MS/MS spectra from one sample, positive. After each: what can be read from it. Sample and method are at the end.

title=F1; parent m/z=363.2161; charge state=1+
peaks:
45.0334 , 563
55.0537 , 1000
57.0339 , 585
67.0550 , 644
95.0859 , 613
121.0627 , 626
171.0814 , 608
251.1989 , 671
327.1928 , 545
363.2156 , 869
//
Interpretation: Best ion formula, uncertain: C21H31O5+. A better scan would help confirm this. RT = 504 s Energy setting: 20.

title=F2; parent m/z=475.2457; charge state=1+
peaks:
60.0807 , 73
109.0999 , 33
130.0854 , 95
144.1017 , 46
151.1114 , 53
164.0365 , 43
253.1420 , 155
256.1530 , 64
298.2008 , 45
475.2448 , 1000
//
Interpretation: Likely formula C22H38N2O7S ([M+H]+, ion C22H39N2O7S+). A better scan would help confirm this. RT = 504 s Energy setting: 20.
Annotated peaks: 60.0807 C3H10N+ | 109.0999 C8H13+ | 130.0854 C6H12NO2+ | 144.1017 C7H14NO2+ | 151.1114 C10H15O+ | 164.0365 C5H10NO3S+ | 253.1420 C14H21O4+ | 256.1530 C13H22NO4+ | 298.2008 C16H28NO4+ (C6H11NO3S lost) | 475.2448 C22H39N2O7S+ precursor
Ranked candidates for C22H38N2O7S [M+H]+: CCCCCC=CC(CC(=O)OC(CC(=O)[O-])C[N+](C)(C)C)SCC(NC(C)=O)C(=O)O (in silico) 0.12 | other 0.88

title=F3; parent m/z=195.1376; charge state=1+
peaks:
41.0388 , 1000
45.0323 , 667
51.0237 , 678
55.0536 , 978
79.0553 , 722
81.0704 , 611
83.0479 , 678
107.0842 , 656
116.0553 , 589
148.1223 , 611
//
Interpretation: Best ion formula, uncertain: C12H19O2+. RT = 504 s Energy setting: 20.

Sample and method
Sample origin: Homo sapiens
MS platform: Bruker TIMS tof MS
Material: urine
Extract: FASP residue (concentrate)
Sample: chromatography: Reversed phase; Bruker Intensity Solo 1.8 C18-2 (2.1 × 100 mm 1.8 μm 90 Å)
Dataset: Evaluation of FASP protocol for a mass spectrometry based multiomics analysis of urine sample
